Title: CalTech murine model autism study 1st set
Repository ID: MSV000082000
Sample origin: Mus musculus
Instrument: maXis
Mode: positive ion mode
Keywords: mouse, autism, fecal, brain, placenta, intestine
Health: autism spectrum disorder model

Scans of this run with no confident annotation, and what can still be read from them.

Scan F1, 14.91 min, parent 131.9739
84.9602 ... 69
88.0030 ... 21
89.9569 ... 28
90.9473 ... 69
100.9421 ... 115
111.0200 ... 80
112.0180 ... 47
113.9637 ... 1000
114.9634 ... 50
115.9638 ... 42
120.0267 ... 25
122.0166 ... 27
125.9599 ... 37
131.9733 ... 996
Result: Likely inorganic or metal-containing ion. Estimated probability 0.80.

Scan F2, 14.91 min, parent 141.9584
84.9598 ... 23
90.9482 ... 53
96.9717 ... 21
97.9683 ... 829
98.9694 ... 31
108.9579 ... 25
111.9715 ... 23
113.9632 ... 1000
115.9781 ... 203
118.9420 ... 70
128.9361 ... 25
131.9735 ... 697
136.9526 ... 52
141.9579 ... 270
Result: Likely inorganic or metal-containing ion. Estimated probability 0.80.

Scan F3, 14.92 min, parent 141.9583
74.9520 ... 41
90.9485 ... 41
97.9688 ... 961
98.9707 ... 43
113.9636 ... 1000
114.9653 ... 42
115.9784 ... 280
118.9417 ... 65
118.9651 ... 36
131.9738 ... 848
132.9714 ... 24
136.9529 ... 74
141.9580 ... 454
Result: Likely inorganic or metal-containing ion. Estimated probability 0.80.

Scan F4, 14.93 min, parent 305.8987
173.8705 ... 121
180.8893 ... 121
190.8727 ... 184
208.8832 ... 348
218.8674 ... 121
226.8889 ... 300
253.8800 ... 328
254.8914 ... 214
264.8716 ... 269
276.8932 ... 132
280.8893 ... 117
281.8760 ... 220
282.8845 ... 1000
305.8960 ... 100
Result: Likely inorganic or metal-containing ion. Estimated probability 0.65.

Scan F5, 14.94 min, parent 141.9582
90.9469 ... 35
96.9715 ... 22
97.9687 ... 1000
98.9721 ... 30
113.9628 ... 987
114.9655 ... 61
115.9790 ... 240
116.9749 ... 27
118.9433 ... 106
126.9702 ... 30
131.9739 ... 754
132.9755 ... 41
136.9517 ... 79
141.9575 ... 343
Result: Likely inorganic or metal-containing ion. Estimated probability 0.80.

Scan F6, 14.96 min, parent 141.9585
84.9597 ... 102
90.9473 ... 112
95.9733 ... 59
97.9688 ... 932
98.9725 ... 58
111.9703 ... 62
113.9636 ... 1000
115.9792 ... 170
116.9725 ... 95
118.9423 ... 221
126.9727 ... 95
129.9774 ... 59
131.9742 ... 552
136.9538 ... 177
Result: Likely inorganic or metal-containing ion. Estimated probability 0.80.

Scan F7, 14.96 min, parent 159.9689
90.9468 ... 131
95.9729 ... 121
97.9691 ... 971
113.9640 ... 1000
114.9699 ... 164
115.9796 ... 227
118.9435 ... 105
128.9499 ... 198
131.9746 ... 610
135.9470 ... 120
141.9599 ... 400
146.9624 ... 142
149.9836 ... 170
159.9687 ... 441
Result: Likely inorganic or metal-containing ion. Estimated probability 0.80.

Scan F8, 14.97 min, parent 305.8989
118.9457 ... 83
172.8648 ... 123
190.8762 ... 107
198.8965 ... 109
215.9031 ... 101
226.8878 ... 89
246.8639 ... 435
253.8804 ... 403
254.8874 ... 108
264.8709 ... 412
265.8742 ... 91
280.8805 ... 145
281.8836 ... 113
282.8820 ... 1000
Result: Likely inorganic or metal-containing ion. Estimated probability 0.65.

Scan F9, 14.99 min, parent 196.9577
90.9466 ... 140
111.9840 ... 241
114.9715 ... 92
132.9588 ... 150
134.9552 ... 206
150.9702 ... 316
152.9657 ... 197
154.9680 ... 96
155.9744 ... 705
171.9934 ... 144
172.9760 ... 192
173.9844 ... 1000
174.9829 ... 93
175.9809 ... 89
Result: Likely inorganic or metal-containing ion. Estimated probability 0.80.

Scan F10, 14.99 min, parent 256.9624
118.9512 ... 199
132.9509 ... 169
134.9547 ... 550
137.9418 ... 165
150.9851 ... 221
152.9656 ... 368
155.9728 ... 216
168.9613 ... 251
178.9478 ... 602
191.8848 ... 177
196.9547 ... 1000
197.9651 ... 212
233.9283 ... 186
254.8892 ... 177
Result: Likely inorganic or metal-containing ion. Estimated probability 0.65.

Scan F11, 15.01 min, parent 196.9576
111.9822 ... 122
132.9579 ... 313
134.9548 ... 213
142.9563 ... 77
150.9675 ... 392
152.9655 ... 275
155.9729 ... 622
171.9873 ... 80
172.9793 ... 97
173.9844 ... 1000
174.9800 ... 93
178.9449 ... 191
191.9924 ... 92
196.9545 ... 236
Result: Likely inorganic or metal-containing ion. Estimated probability 0.80.
